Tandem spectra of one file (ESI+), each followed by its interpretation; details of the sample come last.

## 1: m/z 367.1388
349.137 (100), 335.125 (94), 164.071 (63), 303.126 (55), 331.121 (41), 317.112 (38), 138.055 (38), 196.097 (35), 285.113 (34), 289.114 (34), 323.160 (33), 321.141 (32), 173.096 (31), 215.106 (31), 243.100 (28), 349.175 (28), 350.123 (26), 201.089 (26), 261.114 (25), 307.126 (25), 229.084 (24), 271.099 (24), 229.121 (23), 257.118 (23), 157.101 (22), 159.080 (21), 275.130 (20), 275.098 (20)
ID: By mass alone: 157.101 C12H13+, 138.055 C7H8NO2+. Observed at 229 s.

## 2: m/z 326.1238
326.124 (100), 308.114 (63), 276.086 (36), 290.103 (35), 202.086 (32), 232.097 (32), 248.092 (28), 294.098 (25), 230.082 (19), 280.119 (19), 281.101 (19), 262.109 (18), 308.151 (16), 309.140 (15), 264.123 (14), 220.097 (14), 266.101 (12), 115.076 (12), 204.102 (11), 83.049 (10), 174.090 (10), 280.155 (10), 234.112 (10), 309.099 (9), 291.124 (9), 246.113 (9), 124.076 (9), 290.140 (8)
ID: Likely formula C15H19NO7 ([M+H]+, ion C15H20NO7+). Confidence 0.85. Observed at 231 s.
Fragment ions: m/z 83.049 C5H7O+; m/z 115.076 C6H11O2+; m/z 124.076 C7H10NO+; m/z 202.086 C12H12NO2+; m/z 204.102 C12H14NO2+; m/z 220.097 C12H14NO3+; m/z 230.082 C13H12NO3+; m/z 232.097 C13H14NO3+; m/z 234.112 C13H16NO3+; m/z 246.113 C14H16NO3+; m/z 248.092 C13H14NO4+; m/z 264.123 C14H18NO4+; m/z 280.119 C14H18NO5+; m/z 290.103 C15H16NO5+; m/z 294.098 C14H16NO6+; m/z 308.114 C15H18NO6+; m/z 326.124 C15H20NO7+ precursor

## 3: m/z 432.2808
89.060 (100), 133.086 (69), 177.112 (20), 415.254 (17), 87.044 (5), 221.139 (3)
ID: Likely Nonaethylene glycol, OCCOCCOCCOCCOCCOCCOCCOCCOCCO (C18H38O10, [M+NH4]+). Class: Organooxygen compounds. Confidence 0.88. Observed at 232 s.
Ranked candidates for C18H38O10 [M+NH4]+: Nonaethylene glycol, OCCOCCOCCOCCOCCOCCOCCOCCOCCO: 0.88; not listed: 0.12
Fragment ions: m/z 87.044 C4H7O2+; m/z 89.060 C4H9O2+ (*CCOCCO); m/z 133.086 C6H13O3+ (*CCOCCOCCO); m/z 177.112 C8H17O4+ (*CCOCCOCCOCCO); m/z 415.254 C18H39O10+

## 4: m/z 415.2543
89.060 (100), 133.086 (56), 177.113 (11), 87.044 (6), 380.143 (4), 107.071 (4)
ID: Likely Nonaethylene glycol, OCCOCCOCCOCCOCCOCCOCCOCCOCCO (C18H38O10, [M+H]+). Class: Organooxygen compounds. Confidence 0.89. Observed at 233 s.
Ranked candidates for C18H38O10 [M+H]+: Nonaethylene glycol, OCCOCCOCCOCCOCCOCCOCCOCCOCCO: 0.89; not listed: 0.11
Fragment ions: m/z 87.044 C4H7O2+; m/z 89.060 C4H9O2+ (*CCOCCO); m/z 133.086 C6H13O3+ (*CCOCCOCCO); m/z 177.113 C8H17O4+ (*CCOCCOCCOCCO)

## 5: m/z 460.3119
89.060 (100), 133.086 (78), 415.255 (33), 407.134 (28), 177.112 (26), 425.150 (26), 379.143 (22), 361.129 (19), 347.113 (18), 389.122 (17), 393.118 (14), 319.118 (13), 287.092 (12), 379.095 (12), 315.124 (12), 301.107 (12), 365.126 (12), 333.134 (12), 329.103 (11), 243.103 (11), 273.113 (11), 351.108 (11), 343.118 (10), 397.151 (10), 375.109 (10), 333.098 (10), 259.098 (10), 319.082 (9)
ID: Best ion formula, uncertain: C20H46NO10+. This scan alone may not settle the call. Much of the strong signal is not assigned to this ion. Observed at 233 s.

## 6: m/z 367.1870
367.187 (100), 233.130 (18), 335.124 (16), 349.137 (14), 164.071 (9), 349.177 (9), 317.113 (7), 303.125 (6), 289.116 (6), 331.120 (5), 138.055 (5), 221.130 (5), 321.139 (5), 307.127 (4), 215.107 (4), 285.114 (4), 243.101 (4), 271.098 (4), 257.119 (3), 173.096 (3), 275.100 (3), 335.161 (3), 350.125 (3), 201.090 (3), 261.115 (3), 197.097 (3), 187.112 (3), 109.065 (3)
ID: Best ion formula, uncertain: C18H27N2O6+. Observed at 234 s.

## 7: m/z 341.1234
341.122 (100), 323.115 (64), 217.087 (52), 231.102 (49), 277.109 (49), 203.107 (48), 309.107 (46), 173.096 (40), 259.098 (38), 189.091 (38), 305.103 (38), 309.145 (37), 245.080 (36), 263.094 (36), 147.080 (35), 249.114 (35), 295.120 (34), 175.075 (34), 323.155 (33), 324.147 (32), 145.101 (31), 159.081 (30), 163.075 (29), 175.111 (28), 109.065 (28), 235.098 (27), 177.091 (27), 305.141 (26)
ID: Likely formula C16H20O8 ([M+H]+, ion C16H21O8+). Confidence 0.95. Observed at 234 s.
Fragment ions: m/z 109.065 C7H9O+; m/z 147.080 C10H11O+; m/z 159.081 C11H11O+; m/z 163.075 C10H11O2+; m/z 173.096 C12H13O+; m/z 175.075 C11H11O2+; m/z 175.111 C12H15O+; m/z 177.091 C11H13O2+; m/z 189.091 C12H13O2+; m/z 203.107 C13H15O2+; m/z 217.087 C13H13O3+; m/z 231.102 C14H15O3+; m/z 235.098 C13H15O4+; m/z 259.098 C15H15O4+; m/z 305.103 C16H17O6+; m/z 341.122 C16H21O8+ precursor

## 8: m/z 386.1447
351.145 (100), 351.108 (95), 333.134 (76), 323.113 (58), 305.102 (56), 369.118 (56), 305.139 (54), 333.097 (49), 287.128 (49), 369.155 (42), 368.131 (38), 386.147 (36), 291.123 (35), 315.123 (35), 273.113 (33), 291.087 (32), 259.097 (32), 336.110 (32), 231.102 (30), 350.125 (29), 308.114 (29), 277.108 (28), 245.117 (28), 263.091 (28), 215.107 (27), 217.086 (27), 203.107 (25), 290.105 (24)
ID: Composition C17H24NO9+; not identified further. Confidence 1.00. Observed at 236 s.
Fragment ions: m/z 203.107 C13H15O2+; m/z 215.107 C14H15O2+; m/z 217.086 C13H13O3+; m/z 231.102 C14H15O3+; m/z 245.117 C15H17O3+; m/z 259.097 C15H15O4+; m/z 263.091 C14H15O5+; m/z 273.113 C16H17O4+; m/z 277.108 C15H17O5+; m/z 291.087 C15H15O6+; m/z 291.123 C16H19O5+; m/z 305.102 C16H17O6+; m/z 308.114 C15H18NO6+; m/z 323.113 C16H19O7+; m/z 333.097 C17H17O7+; m/z 351.108 C17H19O8+; m/z 369.118 C17H21O9+; m/z 386.147 C17H24NO9+ precursor

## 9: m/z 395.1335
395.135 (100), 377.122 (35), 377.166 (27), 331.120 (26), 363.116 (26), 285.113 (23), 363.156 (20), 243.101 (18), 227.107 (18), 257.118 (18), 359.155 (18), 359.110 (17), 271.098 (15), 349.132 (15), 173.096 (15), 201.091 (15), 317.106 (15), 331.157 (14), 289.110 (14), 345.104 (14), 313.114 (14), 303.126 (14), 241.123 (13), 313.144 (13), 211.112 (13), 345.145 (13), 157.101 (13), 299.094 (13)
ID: Likely formula C19H22O9 ([M+H]+, ion C19H23O9+). Observed at 239 s.

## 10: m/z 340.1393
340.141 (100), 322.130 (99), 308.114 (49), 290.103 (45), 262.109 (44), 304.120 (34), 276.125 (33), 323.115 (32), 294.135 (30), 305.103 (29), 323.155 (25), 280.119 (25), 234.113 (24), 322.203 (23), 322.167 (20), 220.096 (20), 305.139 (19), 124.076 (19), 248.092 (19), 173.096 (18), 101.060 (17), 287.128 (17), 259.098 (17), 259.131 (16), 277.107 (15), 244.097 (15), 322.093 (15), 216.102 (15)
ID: Composition C16H22NO7+; not identified further. Confidence 0.99. Observed at 239 s.
Fragment ions: m/z 101.060 C5H9O2+; m/z 124.076 C7H10NO+; m/z 173.096 C12H13O+; m/z 216.102 C13H14NO2+; m/z 220.096 C12H14NO3+; m/z 234.113 C13H16NO3+; m/z 244.097 C14H14NO3+; m/z 248.092 C13H14NO4+; m/z 262.109 C14H16NO4+; m/z 277.107 C15H17O5+; m/z 290.103 C15H16NO5+; m/z 294.135 C15H20NO5+; m/z 305.103 C16H17O6+; m/z 308.114 C15H18NO6+; m/z 340.141 C16H22NO7+ precursor

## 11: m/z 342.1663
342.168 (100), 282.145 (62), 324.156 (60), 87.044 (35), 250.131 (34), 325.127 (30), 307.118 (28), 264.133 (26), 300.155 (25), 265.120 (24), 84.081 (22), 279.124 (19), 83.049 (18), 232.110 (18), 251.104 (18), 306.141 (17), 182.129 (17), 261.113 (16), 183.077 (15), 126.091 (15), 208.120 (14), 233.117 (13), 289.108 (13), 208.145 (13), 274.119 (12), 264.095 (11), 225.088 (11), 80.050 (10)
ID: Best ion formula, uncertain: C15H24N3O6+. Confidence 0.53. Observed at 242 s.
Fragment ions: m/z 80.050 C5H6N+; m/z 83.049 C5H7O+; m/z 84.081 C5H10N+; m/z 87.044 C4H7O2+; m/z 126.091 C7H12NO+; m/z 182.129 C9H16N3O+; m/z 183.077 C8H11N2O3+; m/z 208.145 C11H18N3O+; m/z 225.088 C10H13N2O4+; m/z 232.110 C14H16O3+•; m/z 233.117 C14H17O3+; m/z 250.131 C13H18N2O3+•; m/z 274.119 C14H16N3O3+; m/z 282.145 C13H20N3O4+; m/z 300.155 C13H22N3O5+; m/z 324.156 C15H22N3O5+; m/z 342.168 C15H24N3O6+ precursor

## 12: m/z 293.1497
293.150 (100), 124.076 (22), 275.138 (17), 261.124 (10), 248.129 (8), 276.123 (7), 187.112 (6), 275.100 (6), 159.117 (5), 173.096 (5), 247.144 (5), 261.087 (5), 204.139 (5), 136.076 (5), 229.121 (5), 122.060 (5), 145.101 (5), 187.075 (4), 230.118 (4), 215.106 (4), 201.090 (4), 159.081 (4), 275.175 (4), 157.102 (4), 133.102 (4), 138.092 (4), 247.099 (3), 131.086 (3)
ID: Likely formula C15H20N2O4 ([M+H]+, ion C15H21N2O4+). Confidence 0.85. Observed at 243 s.
Fragment ions: m/z 122.060 C7H8NO+; m/z 124.076 C7H10NO+; m/z 131.086 C10H11+; m/z 133.102 C10H13+; m/z 136.076 C8H10NO+; m/z 138.092 C8H12NO+; m/z 157.102 C12H13+; m/z 159.081 C11H11O+; m/z 159.117 C12H15+; m/z 173.096 C12H13O+; m/z 187.075 C12H11O2+; m/z 187.112 C13H15O+; m/z 201.090 C13H13O2+; m/z 204.139 C13H18NO+; m/z 215.106 C14H15O2+; m/z 230.118 C14H16NO2+; m/z 247.144 C14H19N2O2+; m/z 248.129 C14H18NO3+; m/z 261.124 C14H17N2O3+; m/z 276.123 C15H18NO4+; m/z 293.150 C15H21N2O4+ precursor

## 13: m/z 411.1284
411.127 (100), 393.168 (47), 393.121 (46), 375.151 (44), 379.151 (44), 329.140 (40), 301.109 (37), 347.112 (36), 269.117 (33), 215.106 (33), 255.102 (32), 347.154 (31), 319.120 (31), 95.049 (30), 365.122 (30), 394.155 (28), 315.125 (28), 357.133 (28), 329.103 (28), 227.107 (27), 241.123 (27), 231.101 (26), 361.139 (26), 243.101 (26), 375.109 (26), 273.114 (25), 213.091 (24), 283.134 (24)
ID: Likely formula C19H22O10 ([M+H]+, ion C19H23O10+). Observed at 244 s.

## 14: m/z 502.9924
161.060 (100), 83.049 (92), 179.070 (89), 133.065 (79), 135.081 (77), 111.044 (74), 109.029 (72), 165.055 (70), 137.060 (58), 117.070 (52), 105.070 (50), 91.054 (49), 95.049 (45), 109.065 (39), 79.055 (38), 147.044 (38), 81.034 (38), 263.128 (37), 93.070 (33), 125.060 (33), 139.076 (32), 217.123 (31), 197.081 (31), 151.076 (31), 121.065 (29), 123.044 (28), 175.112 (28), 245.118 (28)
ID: By mass alone: 135.081 C9H11O+, 125.060 C7H9O2+, 123.044 C7H7O2+, 121.065 C8H9O+, 117.070 C9H9+, 111.044 C6H7O2+, 109.065 C7H9O+, 109.029 C6H5O2+, 105.070 C8H9+, 95.049 C6H7O+, 93.070 C7H9+, 91.054 C7H7+, 83.049 C5H7O+, 81.034 C5H5O+, 79.055 C6H7+. Possible markers: 91.054 (benzyl or tropylium). Observed at 244 s.

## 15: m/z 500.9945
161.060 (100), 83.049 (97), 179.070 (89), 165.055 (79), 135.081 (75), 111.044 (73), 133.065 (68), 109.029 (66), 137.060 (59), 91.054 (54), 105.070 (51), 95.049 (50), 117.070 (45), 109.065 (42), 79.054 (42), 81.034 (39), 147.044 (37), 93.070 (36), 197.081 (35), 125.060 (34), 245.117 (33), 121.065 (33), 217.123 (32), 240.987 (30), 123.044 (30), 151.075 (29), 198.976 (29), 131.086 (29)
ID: Formula candidates: C24H15BrNaO6+ (100% of fragment height). By mass alone: 135.081 C9H11O+, 131.086 C10H11+, 125.060 C7H9O2+, 123.044 C7H7O2+, 121.065 C8H9O+, 117.070 C9H9+, 111.044 C6H7O2+, 109.065 C7H9O+, 109.029 C6H5O2+, 105.070 C8H9+, 95.049 C6H7O+, 93.070 C7H9+, 91.054 C7H7+, 83.049 C5H7O+, 81.034 C5H5O+, 79.054 C6H7+. Possible markers: 91.054 (benzyl or tropylium). Observed at 245 s.

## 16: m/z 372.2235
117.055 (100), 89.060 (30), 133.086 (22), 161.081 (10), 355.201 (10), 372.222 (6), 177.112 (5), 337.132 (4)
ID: Likely COC(=O)COCCOCCOCCOCCOCCOCCO (C15H30O9, [M+NH4]+). Class: Carboxylic acids and derivatives. Confidence 0.73. Observed at 245 s.
Ranked candidates for C15H30O9 [M+NH4]+: COC(=O)COCCOCCOCCOCCOCCOCCO: 0.73; O=C(O)CCOCCOCCOCCOCCOCCOCCO: 0.05; not listed: 0.22
Fragment ions: m/z 89.060 C4H9O2+ (*CCOCCO); m/z 117.055 C5H9O3+; m/z 133.086 C6H13O3+ (*CCOCCOCCO); m/z 161.081 C7H13O4+; m/z 177.112 C8H17O4+ (*CCOCCOCCOCCO); m/z 372.222 C15H34NO9+ precursor

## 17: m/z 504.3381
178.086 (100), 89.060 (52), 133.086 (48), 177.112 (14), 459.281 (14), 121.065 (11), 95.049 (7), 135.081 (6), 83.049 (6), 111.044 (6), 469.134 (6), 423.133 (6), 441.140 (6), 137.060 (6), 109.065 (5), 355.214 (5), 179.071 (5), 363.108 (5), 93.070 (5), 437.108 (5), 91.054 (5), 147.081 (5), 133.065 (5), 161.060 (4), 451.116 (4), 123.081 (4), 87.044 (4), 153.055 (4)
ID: Composition C22H50NO11+; not identified further. This scan alone may not settle the call. Confidence 0.95. Observed at 246 s.
Fragment ions: m/z 83.049 C5H7O+; m/z 87.044 C4H7O2+; m/z 89.060 C4H9O2+; m/z 91.054 C7H7+; m/z 93.070 C7H9+; m/z 95.049 C6H7O+; m/z 109.065 C7H9O+; m/z 111.044 C6H7O2+; m/z 121.065 C8H9O+; m/z 123.081 C8H11O+; m/z 133.065 C9H9O+; m/z 133.086 C6H13O3+; m/z 135.081 C9H11O+; m/z 137.060 C8H9O2+; m/z 147.081 C10H11O+; m/z 153.055 C8H9O3+; m/z 161.060 C10H9O2+; m/z 177.112 C8H17O4+; m/z 178.086 C10H12NO2+; m/z 179.071 C10H11O3+; m/z 459.281 C20H43O11+

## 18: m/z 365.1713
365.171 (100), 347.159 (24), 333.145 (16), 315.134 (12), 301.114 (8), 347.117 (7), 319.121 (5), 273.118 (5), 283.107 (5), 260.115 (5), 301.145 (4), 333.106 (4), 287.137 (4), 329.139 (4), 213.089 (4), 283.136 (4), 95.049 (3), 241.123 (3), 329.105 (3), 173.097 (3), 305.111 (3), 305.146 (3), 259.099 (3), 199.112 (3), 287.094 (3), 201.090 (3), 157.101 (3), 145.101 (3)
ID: Likely formula C18H24N2O6 ([M+H]+, ion C18H25N2O6+). Confidence 0.82. Observed at 248 s.
Fragment ions: m/z 95.049 C6H7O+; m/z 157.101 C12H13+; m/z 173.097 C12H13O+; m/z 199.112 C14H15O+; m/z 241.123 C16H17O2+; m/z 260.115 C14H16N2O3+•; m/z 287.137 C13H21NO6+•; m/z 315.134 C17H19N2O4+; m/z 333.145 C17H21N2O5+; m/z 347.159 C18H23N2O5+; m/z 365.171 C18H25N2O6+ precursor

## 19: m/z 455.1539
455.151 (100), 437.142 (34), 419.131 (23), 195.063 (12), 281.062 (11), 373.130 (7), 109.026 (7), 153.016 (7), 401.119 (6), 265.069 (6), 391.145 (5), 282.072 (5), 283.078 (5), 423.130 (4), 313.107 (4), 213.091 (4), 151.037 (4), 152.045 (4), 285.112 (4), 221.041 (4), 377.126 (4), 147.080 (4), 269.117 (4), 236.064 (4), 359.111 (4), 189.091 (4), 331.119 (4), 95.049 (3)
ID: By mass alone: 95.049 C6H7O+. Observed at 249 s.

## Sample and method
Source given for the study: environmental samples
Acquired on: Q Exactive
Study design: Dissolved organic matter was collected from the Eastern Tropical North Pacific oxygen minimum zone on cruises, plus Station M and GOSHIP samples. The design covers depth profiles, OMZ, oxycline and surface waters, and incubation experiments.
Extract: solid phase extraction (PPL), methanol
Material: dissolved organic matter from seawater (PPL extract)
Setting: Station M
Method: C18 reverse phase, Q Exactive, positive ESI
Study: Lab ETNP 2017 and 2018
MassIVE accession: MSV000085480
